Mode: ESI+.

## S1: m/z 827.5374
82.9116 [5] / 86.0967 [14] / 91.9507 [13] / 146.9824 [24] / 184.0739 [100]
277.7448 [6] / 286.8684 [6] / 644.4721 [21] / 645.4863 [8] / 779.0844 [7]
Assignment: Best ion formula, uncertain: C46H78NNaO8P+. The selected precursor is its M+1 isotope peak. RT = 7.7 min Energy setting: 27.5.

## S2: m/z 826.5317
62.0281 [3] / 86.0967 [21] <C5H12N+> / 91.9531 [19] / 146.9823 [24] <C2H5NaO4P+> / 158.8960 [3]
184.0739 [100] / 193.0123 [3] / 224.2377 [4] / 354.2075 [3] / 389.8197 [3]
499.1403 [3] / 519.7518 [3] / 524.7377 [3] / 576.5660 [3] / 643.4689 [21]
643.5369 [10] / 784.0611 [4]
Assignment: Best ion formula, uncertain: C46H78NNaO8P+. Another ion of the same compound would help confirm this. RT = 7.7 min Energy setting: 27.5.

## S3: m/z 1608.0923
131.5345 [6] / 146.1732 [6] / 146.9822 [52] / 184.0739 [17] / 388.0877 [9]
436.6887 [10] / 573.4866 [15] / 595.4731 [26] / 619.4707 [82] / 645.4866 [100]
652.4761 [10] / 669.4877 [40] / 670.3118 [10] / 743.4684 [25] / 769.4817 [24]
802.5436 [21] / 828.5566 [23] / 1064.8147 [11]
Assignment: Best ion formula, uncertain: C92H157N2O16P2+. Another ion of the same compound would help confirm this. Some main peaks are unassigned, so the spectrum may be mixed. RT = 7.7 min Energy setting: 27.5.

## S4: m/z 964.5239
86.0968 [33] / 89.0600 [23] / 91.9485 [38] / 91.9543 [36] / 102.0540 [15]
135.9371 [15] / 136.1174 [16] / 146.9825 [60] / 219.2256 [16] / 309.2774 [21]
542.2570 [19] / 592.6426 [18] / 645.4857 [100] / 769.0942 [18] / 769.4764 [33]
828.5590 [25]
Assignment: Small ions: 102.0540 C4H8NO2+, 89.0600 C4H9O2+, 86.0968 C5H12N+. RT = 7.9 min Energy setting: 27.5.

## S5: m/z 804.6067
86.0967 [5] <C5H12N+> / 91.9516 [2] / 125.0004 [2] / 184.0740 [100] <C5H15NO4P+> / 185.0777 [3]
Assignment: Likely formula C44H86NO9P ([M+H]+, ion C44H87NO9P+). The spectrum may be mixed. RT = 7.8 min Energy setting: 27.5.

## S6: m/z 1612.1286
124.9997 [3] / 146.9818 [3] / 184.0739 [100] <C5H15NO4P+> / 185.0768 [5] / 198.0900 [3]
405.7354 [1] / 497.1670 [1] / 621.4899 [3] / 622.4893 [2] / 624.5120 [2]
645.4888 [3] / 646.4931 [3] / 647.4941 [2] / 746.4828 [1] / 806.5665 [2]
807.5710 [2] / 1118.3777 [1] / 1469.8198 [2]
Assignment: Likely the lipid PC 38:6 (C46H80NO8P, [2M+H]+). Another ion of the same compound would help confirm this. RT = 7.9 min Energy setting: 27.5.

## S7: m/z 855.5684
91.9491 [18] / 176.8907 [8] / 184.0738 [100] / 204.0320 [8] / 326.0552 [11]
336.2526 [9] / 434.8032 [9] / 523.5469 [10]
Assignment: Best ion formula, uncertain: C48H82NNaO8P+. The selected precursor is its M+1 isotope peak. RT = 7.9 min Energy setting: 27.5.

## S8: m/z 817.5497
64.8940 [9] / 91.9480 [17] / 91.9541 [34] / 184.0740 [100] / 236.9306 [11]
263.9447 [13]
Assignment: Best ion formula, uncertain: C44H79N2NaO8P+. Another ion of the same compound would help confirm this. RT = 7.9 min Energy setting: 27.5.

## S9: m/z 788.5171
67.0546 [8] <C5H7+> / 81.0704 [13] <C6H9+> / 91.0549 [15] <C7H7+> / 91.9495 [26] / 93.0708 [9] <C7H9+>
95.0862 [10] <C7H11+> / 107.0863 [12] <C8H11+> / 109.1019 [13] <C8H13+> / 119.0860 [11] <C9H11+> / 119.9580 [8]
133.1017 [8] <C10H13+> / 142.0834 [8] / 184.0740 [100] <C5H15NO4P+> / 219.1062 [8] / 361.2756 [14] <C23H37O3+>
373.3091 [8] <C25H41O2+> / 468.4088 [11] <C28H54NO4+> / 647.5046 [15] <C43H67O4+>
Assignment: Best ion formula, uncertain: C45H75NO8P+. RT = 7.8 min Energy setting: 27.5.

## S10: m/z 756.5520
86.0966 [4] / 91.9533 [2] / 125.0001 [1] / 184.0740 [100] <C5H15NO4P+>
Assignment: Likely formula C42H78NO8P ([M+H]+, ion C42H79NO8P+). RT = 7.9 min Energy setting: 27.5.

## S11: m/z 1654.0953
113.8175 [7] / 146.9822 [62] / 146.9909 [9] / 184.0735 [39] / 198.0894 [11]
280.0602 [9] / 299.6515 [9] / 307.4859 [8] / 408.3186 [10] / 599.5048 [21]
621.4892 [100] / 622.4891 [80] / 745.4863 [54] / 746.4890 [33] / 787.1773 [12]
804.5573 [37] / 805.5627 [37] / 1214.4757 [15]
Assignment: Best ion formula, uncertain: C94H156N2NaO16P2+. Another ion of the same compound would help confirm this. Some main peaks are unassigned, so the spectrum may be mixed. RT = 8.0 min Energy setting: 27.5.

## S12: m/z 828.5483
67.0546 [3] / 71.0732 [3] / 81.0702 [4] <C6H9+> / 86.0967 [50] <C5H12N+> / 91.0546 [2]
91.9497 [4] / 93.0703 [2] / 95.0859 [4] <C7H11+> / 119.0860 [3] / 146.9822 [100] <C2H5NaO4P+>
203.1809 [3] / 337.2748 [9] / 465.2397 [3] / 489.2371 [5] <C25H39NaO6P+> / 623.5057 [9]
645.4877 [98] / 769.4789 [9] <C43H71NaO8P+> / 828.5449 [4] <precursor>
Assignment: Likely formula C46H80NO8P ([M+Na]+, ion C46H80NNaO8P+). RT = 7.7 min Energy setting: 27.5.

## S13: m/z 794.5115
86.0966 [15] <C5H12N+> / 91.9504 [7] / 96.0565 [2] / 118.0857 [2] / 125.0006 [3]
162.9561 [17] <C2H5KO4P+> / 184.0740 [100] / 185.0778 [19] / 186.0780 [9] / 197.7933 [2]
206.9380 [2] / 302.9289 [2] / 484.0053 [2]
Assignment: Likely the lipid PC 34:3 (C42H78NO8P, [M+K]+). Another ion of the same compound would help confirm this. RT = 7.7 min Energy setting: 27.5.

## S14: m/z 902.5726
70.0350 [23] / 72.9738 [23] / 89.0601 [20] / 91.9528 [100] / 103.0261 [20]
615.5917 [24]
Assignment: Best ion formula, uncertain: C47H85NO13P+. Another ion of the same compound would help confirm this. Some main peaks are unassigned, so the spectrum may be mixed. RT = 8.1 min Energy setting: 27.5.

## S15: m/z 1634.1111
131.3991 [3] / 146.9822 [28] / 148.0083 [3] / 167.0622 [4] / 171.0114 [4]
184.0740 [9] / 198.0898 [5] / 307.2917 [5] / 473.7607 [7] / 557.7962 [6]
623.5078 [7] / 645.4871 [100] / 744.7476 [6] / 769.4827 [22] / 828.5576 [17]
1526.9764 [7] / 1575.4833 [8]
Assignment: Best ion formula, uncertain: C92H160N2NaO16P2+. Another ion of the same compound would help confirm this. Some main peaks are unassigned, so the spectrum may be mixed. RT = 7.9 min Energy setting: 27.5.

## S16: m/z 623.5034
57.0705 [51] <C4H9+> / 67.0549 [81] <C5H7+> / 69.0704 [34] <C5H9+> / 71.0860 [48] <C5H11+> / 79.0549 [58] <C6H7+>
81.0701 [100] <C6H9+> / 91.0550 [66] <C7H7+> / 91.9532 [68] / 93.0706 [52] <C7H9+> / 95.0859 [90] <C7H11+>
105.0704 [41] <C8H9+> / 109.1020 [29] <C8H13+> / 119.0866 [36] <C9H11+> / 121.1021 [43] <C9H13+> / 123.1179 [36] <C9H15+>
131.0863 [27] <C10H11+> / 133.1018 [37] <C10H13+> / 623.5034 [29] <precursor>
Assignment: Best ion formula, uncertain: C41H67O4+. RT = 8.1 min Energy setting: 27.5.

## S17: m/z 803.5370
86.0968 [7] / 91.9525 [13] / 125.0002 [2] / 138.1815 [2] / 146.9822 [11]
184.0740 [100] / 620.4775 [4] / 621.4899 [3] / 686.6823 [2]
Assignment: Best ion formula, uncertain: C44H78NNaO8P+. The selected precursor is its M+1 isotope peak. The spectrum may be mixed. RT = 8.0 min Energy setting: 27.5.

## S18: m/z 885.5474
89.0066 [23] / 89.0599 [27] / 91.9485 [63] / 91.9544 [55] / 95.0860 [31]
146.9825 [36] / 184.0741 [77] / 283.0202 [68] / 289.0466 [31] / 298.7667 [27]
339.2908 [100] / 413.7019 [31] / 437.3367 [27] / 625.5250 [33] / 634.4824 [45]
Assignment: Small ions: 95.0860 C7H11+, 89.0599 C4H9O2+. RT = 8.2 min Energy setting: 27.5.

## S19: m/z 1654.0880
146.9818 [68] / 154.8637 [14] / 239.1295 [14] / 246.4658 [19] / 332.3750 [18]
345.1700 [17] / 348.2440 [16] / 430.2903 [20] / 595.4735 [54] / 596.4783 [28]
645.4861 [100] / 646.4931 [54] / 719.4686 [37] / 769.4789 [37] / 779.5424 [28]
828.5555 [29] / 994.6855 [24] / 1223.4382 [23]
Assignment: Best ion formula, uncertain: C94H156N2NaO16P2+. Another ion of the same compound would help confirm this. Some main peaks are unassigned, so the spectrum may be mixed. RT = 7.8 min Energy setting: 27.5.

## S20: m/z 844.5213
86.0967 [50] <C5H12N+> / 91.9472 [7] / 91.9534 [32] / 99.8868 [4] / 162.9563 [100] <C2H5KO4P+>
199.1395 [5] / 394.7529 [5] / 623.7847 [5] / 659.8002 [5] / 661.4553 [5]
785.4541 [13] <C43H71KO8P+>
Assignment: Likely the lipid PC 38:6 (C46H80NO8P, [M+K]+). Another ion of the same compound would help confirm this. RT = 7.7 min Energy setting: 27.5.

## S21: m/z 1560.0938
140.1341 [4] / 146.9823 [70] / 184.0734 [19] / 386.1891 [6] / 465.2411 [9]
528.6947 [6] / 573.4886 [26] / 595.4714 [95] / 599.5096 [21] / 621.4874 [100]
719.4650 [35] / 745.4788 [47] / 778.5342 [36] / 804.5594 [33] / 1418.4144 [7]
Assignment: Best ion formula, uncertain: C88H157N2O16P2+. Another ion of the same compound would help confirm this. Some main peaks are unassigned, so the spectrum may be mixed. RT = 7.9 min Energy setting: 27.5.

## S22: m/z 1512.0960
104.1075 [1] / 125.0003 [3] / 184.0739 [100] <C5H15NO4P+> / 198.0903 [2] / 756.5557 [4]
Assignment: Likely the lipid PC 34:3 (C42H78NO8P, [2M+H]+). Another ion of the same compound would help confirm this. RT = 7.7 min Energy setting: 27.5.

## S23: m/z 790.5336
57.0706 [2] / 71.0858 [3] / 81.0702 [4] / 86.0968 [42] <C5H12N+> / 91.9499 [10]
95.0862 [4] <C7H11+> / 146.9823 [84] <C2H5NaO4P+> / 184.0739 [58] / 203.1801 [2] / 225.2224 [3]
299.2592 [9] <C18H35O3+> / 392.1597 [2] / 427.2192 [3] / 489.2427 [4] / 585.4942 [11]
607.4720 [100] / 731.4639 [14] <C40H69NaO8P+> / 755.7955 [3]
Assignment: Likely formula C43H78NO8P ([M+Na]+, ion C43H78NNaO8P+). RT = 8.1 min Energy setting: 27.5.

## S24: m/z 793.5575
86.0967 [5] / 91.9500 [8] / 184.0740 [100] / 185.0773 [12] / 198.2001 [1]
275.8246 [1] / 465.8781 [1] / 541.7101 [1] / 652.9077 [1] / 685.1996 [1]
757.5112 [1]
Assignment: Best ion formula, uncertain: C45H79NO8P+. RT = 7.8 min Energy setting: 27.5.

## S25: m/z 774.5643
91.9490 [13] / 184.0740 [100] <C5H15NO4P+> / 266.9051 [6] / 398.1572 [6]
Assignment: Likely formula C42H80NO9P ([M+H]+, ion C42H81NO9P+). RT = 7.7 min Energy setting: 27.5.

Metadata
Organism: Mus musculus
Acquired on: Thermo Q Exactive Orbitrap
Treatment: dimethyl fumarate
Medium: high-fat diet
Material: blood plasma
Sample: diet: HFD; chromatography: Reversed phase; Thermo Acclaim C30 (150 x 2.1mm,3um); sample source: Plasma
Title: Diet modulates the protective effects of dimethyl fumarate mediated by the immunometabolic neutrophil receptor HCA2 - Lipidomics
